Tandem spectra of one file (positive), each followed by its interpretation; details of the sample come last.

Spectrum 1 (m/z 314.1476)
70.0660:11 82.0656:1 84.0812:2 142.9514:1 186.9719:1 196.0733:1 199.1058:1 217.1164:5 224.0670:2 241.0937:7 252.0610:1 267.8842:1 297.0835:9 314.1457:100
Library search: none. Formula: undetermined. Small ions: 84.0812 C5H10N+, 82.0656 C5H8N+. Commonly read as 84.0812 (lysine or pipecolate immonium), though other structures fit. RT = 33 s

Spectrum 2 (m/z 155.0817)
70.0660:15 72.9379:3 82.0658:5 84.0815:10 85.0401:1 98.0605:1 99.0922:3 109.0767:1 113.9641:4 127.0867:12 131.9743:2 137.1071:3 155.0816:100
[M+H]+ of C7H10N2O2; probably Cyclo-prolylglycine, O=C1NCC(=O)N2CCCC12 or a near isomer. Estimated probability 0.87. RT = 35 s.
Candidates for C7H10N2O2 [M+H]+, with the chance of each: Cyclo-prolylglycine, O=C1NCC(=O)N2CCCC12 0.87; not listed 0.13
Peaks: 70.0660: C4H8N+ (loss of C3H3NO2); 82.0658: C5H8N+ (loss of C2H3NO2); 84.0815: C5H10N+ (loss of C2HNO2); 99.0922: C5H11N2+ (loss of C2O2); 109.0767: C6H9N2+ (loss of CH2O2); 127.0867: C6H11N2O+ (loss of CO); 155.0816: C7H11N2O2+ (precursor)

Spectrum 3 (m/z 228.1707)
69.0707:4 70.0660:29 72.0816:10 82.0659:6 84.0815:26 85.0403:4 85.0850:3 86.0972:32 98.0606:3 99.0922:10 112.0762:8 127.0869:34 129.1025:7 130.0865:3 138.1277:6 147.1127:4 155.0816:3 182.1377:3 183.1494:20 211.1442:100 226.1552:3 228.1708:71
Ion C11H22N3O2+, likely [M+H]+ of C11H21N3O2; structure open. Estimated probability 0.80. RT = 35 s.
Candidates for C11H21N3O2 [M+H]+, with the chance of each: CC(C)CC1NC(=O)C(CCCN)NC1=O (in silico) 0.10; 3-(4-aminobutyl)-6-propan-2-ylpiperazine-2,5-dione, CC(C)C1NC(=O)C(CCCCN)NC1=O (in silico) 0.04; not listed 0.86
Peaks: 70.0660: C4H8N+; 72.0816: C4H10N+; 82.0659: C5H8N+; 84.0815: C5H10N+; 85.0403: C3H5N2O+; 86.0972: C5H12N+; 99.0922: C5H11N2+; 112.0762: C6H10NO+; 127.0869: C6H11N2O+; 129.1025: C6H13N2O+ (loss of C5H9NO); 138.1277: C9H16N+ (loss of C2H6N2O2); 147.1127: C6H15N2O2+ (loss of C5H7N); 183.1494: C10H19N2O+ (loss of CH3NO); 211.1442: C11H19N2O2+ (loss of NH3); 228.1708: C11H22N3O2+ (precursor)

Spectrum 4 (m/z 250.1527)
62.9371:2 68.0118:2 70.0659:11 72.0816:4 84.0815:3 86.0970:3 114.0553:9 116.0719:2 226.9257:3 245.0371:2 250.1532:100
Ion C11H21N3NaO2+, likely [M+Na]+ of C11H21N3O2; structure open. This ion alone may not settle the call. Estimated probability 0.76. RT = 37 s.
Peaks: 68.0118: CH3NNaO+; 70.0659: C4H8N+; 72.0816: C4H10N+; 84.0815: C5H10N+; 86.0970: C5H12N+; 114.0553: C5H8NO2+; 250.1532: C11H21N3NaO2+ (precursor)

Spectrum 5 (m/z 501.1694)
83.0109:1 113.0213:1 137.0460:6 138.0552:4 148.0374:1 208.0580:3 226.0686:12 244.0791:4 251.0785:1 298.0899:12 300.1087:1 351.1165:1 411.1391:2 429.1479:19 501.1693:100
Likely (NAG)(anNAM)-None, CC(=O)NC1C(OC2C3COC(O3)C(NC(C)=O)C2OC(C)C(=O)O)OC(CO)C(O)C1O (C19H30N2O12, [M+Na]+). Estimated probability 0.77. RT = 44 s.
Candidates for C19H30N2O12 [M+Na]+, with the chance of each: (NAG)(anNAM)-None, CC(=O)NC1C(OC2C3COC(O3)C(NC(C)=O)C2OC(C)C(=O)O)OC(CO)C(O)C1O 0.77; not listed 0.23
Peaks: 138.0552: C7H8NO2+; 208.0580: C8H11NNaO4+; 226.0686: C8H13NNaO5+; 244.0791: C8H15NNaO6+; 298.0899: C11H17NNaO7+; 351.1165: C14H20N2NaO7+; 411.1391: C16H24N2NaO9+ (loss of C3H6O3); 429.1479: C16H26N2NaO10+ (loss of C3H4O2); 501.1693: C19H30N2NaO12+ (precursor)

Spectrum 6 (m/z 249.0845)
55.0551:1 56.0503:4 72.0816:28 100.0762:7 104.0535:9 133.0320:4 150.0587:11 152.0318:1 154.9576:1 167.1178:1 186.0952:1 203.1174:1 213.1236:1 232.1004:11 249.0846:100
[M+Na]+ of C10H14N2O4; a weak lead is PyroGlu-Pro, O=C1CCC(C(=O)N2CCCC2C(=O)O)N1 or something close to it. This ion alone may not settle the call. Estimated probability 0.54. RT = 46 s.
Peaks: 56.0503: C3H6N+; 72.0816: C4H10N+; 100.0762: C5H10NO+; 249.0846: C10H14N2NaO4+ (precursor)

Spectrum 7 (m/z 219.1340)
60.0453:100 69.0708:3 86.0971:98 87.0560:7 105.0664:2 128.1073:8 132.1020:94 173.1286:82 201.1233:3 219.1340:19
[M+H]+ of C9H18N2O4; a weak lead is Serylleucine, CC(C)CC(NC(=O)C(N)CO)C(=O)O or something close to it. Estimated probability 0.65. RT = 49 s.
Candidates for C9H18N2O4 [M+H]+, with the chance of each: Serylleucine, CC(C)CC(NC(=O)C(N)CO)C(=O)O 0.65; Ser-Ile, CCC(C)C(NC(=O)C(N)CO)C(=O)O 0.05; not listed 0.30
Peaks: 60.0453: C2H6NO+; 86.0971: C5H12N+; 87.0560: C3H7N2O+; 128.1073: C7H14NO+ (loss of C2H5NO3); 132.1020: C6H14NO2+ (loss of C3H5NO2); 173.1286: C8H17N2O2+ (loss of CH2O2); 219.1340: C9H19N2O4+ (precursor)

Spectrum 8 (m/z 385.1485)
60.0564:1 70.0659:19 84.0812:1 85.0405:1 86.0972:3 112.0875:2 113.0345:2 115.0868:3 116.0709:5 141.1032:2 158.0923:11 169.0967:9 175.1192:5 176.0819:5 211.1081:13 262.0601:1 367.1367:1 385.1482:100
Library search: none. Formula: undetermined. Small ions: 158.0923 C6H12N3O2+, 116.0709 C5H10NO2+, 115.0868 C5H11N2O+, 113.0345 C4H5N2O2+, 112.0875 C5H10N3+, 84.0812 C5H10N+. RT = 56 s

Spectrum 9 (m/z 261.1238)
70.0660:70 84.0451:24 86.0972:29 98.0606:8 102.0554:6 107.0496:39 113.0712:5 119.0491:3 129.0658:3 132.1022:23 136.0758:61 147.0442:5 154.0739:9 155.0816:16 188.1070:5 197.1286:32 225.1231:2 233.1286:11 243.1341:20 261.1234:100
[M+H]+ of C14H16N2O3; probably cyclo(tyrosyl-prolyl), O=C1NC(Cc2ccc(O)cc2)C(=O)N2CCCC12 or a near isomer. Likely class: Carboxylic acids and derivatives. Estimated probability 0.88. RT = 62 s.
Candidates for C14H16N2O3 [M+H]+, with the chance of each: cyclo(tyrosyl-prolyl), O=C1NC(Cc2ccc(O)cc2)C(=O)N2CCCC12 0.88; O=C1NC2CCCN(C2=O)C1Cc1ccc(O)cc1 0.05; not listed 0.07
Peaks: 70.0660: C4H8N+; 84.0451: C4H6NO+; 86.0972: C5H12N+; 98.0606: C5H8NO+; 102.0554: C4H8NO2+; 107.0496: C7H7O+; 113.0712: C5H9N2O+; 136.0758: C8H10NO+; 147.0442: C9H7O2+; 154.0739: C7H10N2O2+•; 155.0816: C7H11N2O2+; 188.1070: C12H14NO+ (loss of C2H3NO2); 233.1286: C13H17N2O2+ (loss of CO); 261.1234: C14H17N2O3+ (precursor)

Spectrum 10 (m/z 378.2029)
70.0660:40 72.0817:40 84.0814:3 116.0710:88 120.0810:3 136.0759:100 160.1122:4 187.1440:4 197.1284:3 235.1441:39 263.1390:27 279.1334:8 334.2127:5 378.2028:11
[M+H]+ of C19H27N3O5; a weak lead is Tyr-Val-Pro, CC(C)C(NC(=O)C(N)Cc1ccc(O)cc1)C(=O)N1CCCC1C(=O)O or something close to it. Estimated probability 0.52. RT = 63 s.
Candidates for C19H27N3O5 [M+H]+, with the chance of each: Val-Tyr-Pro, CC(C)C(N)C(=O)NC(Cc1ccc(O)cc1)C(=O)N1CCCC1C(=O)O 0.27; Tyr-Val-Pro, CC(C)C(NC(=O)C(N)Cc1ccc(O)cc1)C(=O)N1CCCC1C(=O)O 0.20; not listed 0.53
Peaks: 70.0660: C4H8N+; 72.0817: C4H10N+; 116.0710: C5H10NO2+; 136.0759: C8H10NO+; 160.1122: C11H14N+; 235.1441: C13H19N2O2+; 263.1390: C14H19N2O3+; 334.2127: C18H28N3O3+ (loss of CO2); 378.2028: C19H28N3O5+ (precursor)

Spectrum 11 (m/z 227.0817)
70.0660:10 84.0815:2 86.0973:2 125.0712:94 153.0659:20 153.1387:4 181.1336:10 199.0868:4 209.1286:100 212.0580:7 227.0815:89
Best ion formula, uncertain: C13H11N2O2+. This spectrum alone may not be enough to confirm it. RT = 63 s

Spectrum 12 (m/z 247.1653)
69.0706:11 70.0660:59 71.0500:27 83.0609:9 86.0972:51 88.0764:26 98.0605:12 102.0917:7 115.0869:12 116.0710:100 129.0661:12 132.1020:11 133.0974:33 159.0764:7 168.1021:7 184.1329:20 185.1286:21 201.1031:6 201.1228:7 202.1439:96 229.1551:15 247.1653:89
Ion C11H23N2O4+, likely [M+H]+ of C11H22N2O4; structure open. Likely class: Carboxylic acids and derivatives. Estimated probability 0.82. RT = 71 s.
Peaks: 69.0706: C5H9+; 70.0660: C4H8N+; 71.0500: C4H7O+; 83.0609: C4H7N2+; 86.0972: C5H12N+; 88.0764: C4H10NO+; 98.0605: C5H8NO+; 102.0917: C5H12NO+; 115.0869: C5H11N2O+; 116.0710: C5H10NO2+; 129.0661: C5H9N2O2+; 132.1020: C6H14NO2+; 133.0974: C5H13N2O2+; 159.0764: C6H11N2O3+ (loss of C5H12O); 168.1021: C9H14NO2+ (loss of C2H9NO2); 184.1329: C10H18NO2+ (loss of CH5NO2); 185.1286: C9H17N2O2+ (loss of C2H6O2); 201.1228: C9H17N2O3+ (loss of C2H6O); 202.1439: C10H20NO3+ (loss of CH3NO); 229.1551: C11H21N2O3+ (loss of H2O); 247.1653: C11H23N2O4+ (precursor)

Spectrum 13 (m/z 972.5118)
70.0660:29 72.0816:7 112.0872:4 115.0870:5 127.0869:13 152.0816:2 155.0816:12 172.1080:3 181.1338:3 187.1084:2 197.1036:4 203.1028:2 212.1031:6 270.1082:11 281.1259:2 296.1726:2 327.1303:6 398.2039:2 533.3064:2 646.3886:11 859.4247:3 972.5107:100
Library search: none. Formula: undetermined. Small ions: 172.1080 C7H14N3O2+, 155.0816 C7H11N2O2+, 152.0816 C7H10N3O+, 127.0869 C6H11N2O+, 115.0870 C5H11N2O+, 112.0872 C5H10N3+. RT = 73 s

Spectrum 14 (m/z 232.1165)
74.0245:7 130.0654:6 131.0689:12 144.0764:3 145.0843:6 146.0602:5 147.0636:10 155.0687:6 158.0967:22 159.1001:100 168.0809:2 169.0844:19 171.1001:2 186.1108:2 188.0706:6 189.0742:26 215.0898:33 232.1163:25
Ion formula C13H15N2O2+; adduct and structure open. The selected precursor is its M+1 isotope peak. RT = 75 s

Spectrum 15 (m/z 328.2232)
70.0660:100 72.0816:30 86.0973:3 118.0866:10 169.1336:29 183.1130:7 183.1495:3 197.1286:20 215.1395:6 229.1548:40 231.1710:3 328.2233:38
[M+H]+ of C16H29N3O4; a weak lead is Diprotin B, CC(C)CC(NC(=O)C1CCCN1C(=O)C(N)C(C)C)C(=O)O or something close to it. Estimated probability 0.52. RT = 82 s.
Candidates for C16H29N3O4 [M+H]+, with the chance of each: Diprotin B, CC(C)CC(NC(=O)C1CCCN1C(=O)C(N)C(C)C)C(=O)O 0.30; CCC(C)C(NC(=O)C1CCCN1C(=O)C(N)C(C)C)C(=O)O 0.11; not listed 0.59
Peaks: 70.0660: C4H8N+; 72.0816: C4H10N+; 118.0866: C5H12NO2+; 169.1336: C9H17N2O+; 183.1130: C9H15N2O2+; 197.1286: C10H17N2O2+; 215.1395: C10H19N2O3+; 229.1548: C11H21N2O3+ (loss of C5H9NO); 328.2233: C16H30N3O4+ (precursor)

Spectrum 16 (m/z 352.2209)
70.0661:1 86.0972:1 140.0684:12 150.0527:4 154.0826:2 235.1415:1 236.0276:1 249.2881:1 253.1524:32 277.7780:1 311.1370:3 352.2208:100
Ion C16H31N3NaO4+, likely [M+Na]+ of C16H31N3O4; structure open. Estimated probability 0.75. RT = 82 s.
Candidates for C16H31N3O4 [M+Na]+, with the chance of each: Val-Ile-Val, CCC(C)C(NC(=O)C(N)C(C)C)C(=O)NC(C(=O)O)C(C)C 0.13; Ile-Val-Val, CCC(C)C(N)C(=O)NC(C(=O)NC(C(=O)O)C(C)C)C(C)C 0.09; Val-Leu-Val, CC(C)CC(NC(=O)C(N)C(C)C)C(=O)NC(C(=O)O)C(C)C 0.04; not listed 0.74
Peaks: 140.0684: C5H11NNaO2+; 150.0527: C6H9NNaO2+; 154.0826: C3H12N3O4+; 253.1524: C11H22N2NaO3+ (loss of C5H9NO); 352.2208: C16H31N3NaO4+ (precursor)

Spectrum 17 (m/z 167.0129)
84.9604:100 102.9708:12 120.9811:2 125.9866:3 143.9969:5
Likely inorganic or metal-containing ion. Estimated probability 0.80. RT = 84 s

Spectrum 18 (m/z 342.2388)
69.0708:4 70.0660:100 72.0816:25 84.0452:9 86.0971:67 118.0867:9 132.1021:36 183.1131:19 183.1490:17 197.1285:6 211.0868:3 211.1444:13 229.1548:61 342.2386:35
[M+H]+ of C17H31N3O4; a weak lead is diprotin A, CCC(C)C(N)C(=O)N1CCCC1C(=O)NC(C(=O)O)C(C)CC or something close to it. Estimated probability 0.58. RT = 100 s.
Candidates for C17H31N3O4 [M+H]+, with the chance of each: diprotin A, CCC(C)C(N)C(=O)N1CCCC1C(=O)NC(C(=O)O)C(C)CC 0.58; Ile-Pro-Leu, CCC(C)C(N)C(=O)N1CCCC1C(=O)NC(CC(C)C)C(=O)O 0.04; Leu-Pro-Ile, CCC(C)C(NC(=O)C1CCCN1C(=O)C(N)CC(C)C)C(=O)O 0.03; not listed 0.35
Peaks: 70.0660: C4H8N+; 72.0816: C4H10N+; 84.0452: C4H6NO+; 86.0971: C5H12N+; 118.0867: C5H12NO2+; 132.1021: C6H14NO2+; 183.1131: C9H15N2O2+; 183.1490: C10H19N2O+; 197.1285: C10H17N2O2+; 211.1444: C11H19N2O2+; 229.1548: C11H21N2O3+; 342.2386: C17H32N3O4+ (precursor)

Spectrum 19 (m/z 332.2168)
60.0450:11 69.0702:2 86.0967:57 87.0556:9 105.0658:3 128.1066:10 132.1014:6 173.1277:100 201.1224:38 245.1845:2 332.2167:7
Ion formula C15H30N3O5+; adduct and structure open. RT = 112 s

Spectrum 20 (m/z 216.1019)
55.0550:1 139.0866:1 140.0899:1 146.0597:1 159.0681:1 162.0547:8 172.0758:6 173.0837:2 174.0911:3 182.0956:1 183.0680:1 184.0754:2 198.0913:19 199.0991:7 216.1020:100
Ion C13H14NO2+, likely [M+H]+ of C13H13NO2; structure open. Estimated probability 0.85. RT = 122 s.
Peaks: 146.0597: C9H8NO+ (loss of C4H6O); 162.0547: C9H8NO2+ (loss of C4H6); 172.0758: C11H10NO+ (loss of C2H4O); 173.0837: C11H11NO+•; 174.0911: C11H12NO+ (loss of C2H2O); 184.0754: C12H10NO+ (loss of CH4O); 198.0913: C13H12NO+ (loss of H2O); 199.0991: C13H13NO+•; 216.1020: C13H14NO2+ (precursor)

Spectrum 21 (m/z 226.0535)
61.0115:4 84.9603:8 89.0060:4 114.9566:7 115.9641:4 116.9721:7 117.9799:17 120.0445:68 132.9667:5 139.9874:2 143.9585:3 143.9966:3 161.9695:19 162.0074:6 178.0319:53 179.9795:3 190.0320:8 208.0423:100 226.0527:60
Best ion formula, uncertain: C10H12NO3S+. This spectrum alone may not be enough to confirm it. Estimated probability 0.84. RT = 126 s.
Peaks: 61.0115: C2H5S+; 89.0060: C3H5OS+; 120.0445: C7H6NO+; 178.0319: C9H8NOS+ (loss of CH4O2); 190.0320: C10H8NOS+ (loss of 2 H2O); 208.0423: C10H10NO2S+ (loss of H2O); 226.0527: C10H12NO3S+ (precursor)

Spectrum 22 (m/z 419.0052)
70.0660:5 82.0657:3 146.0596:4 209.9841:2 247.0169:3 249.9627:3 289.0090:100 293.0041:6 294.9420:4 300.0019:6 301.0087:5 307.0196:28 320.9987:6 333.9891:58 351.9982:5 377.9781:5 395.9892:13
Likely iron adduct ion: FeC17H15O9+. Estimated probability 0.53. RT = 127 s

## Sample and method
Organism or sample type: Pseudomonas aeruginosa
Instrument: Q Exactive Focus
Preparation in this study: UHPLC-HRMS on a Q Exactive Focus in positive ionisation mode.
Strain: PA14
Genotype: M1 mutant
Method: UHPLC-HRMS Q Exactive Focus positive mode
Dataset: PA M1 PA14 dataset workshop material
Tags: workshop, pseudomonas aeruginosa
Repository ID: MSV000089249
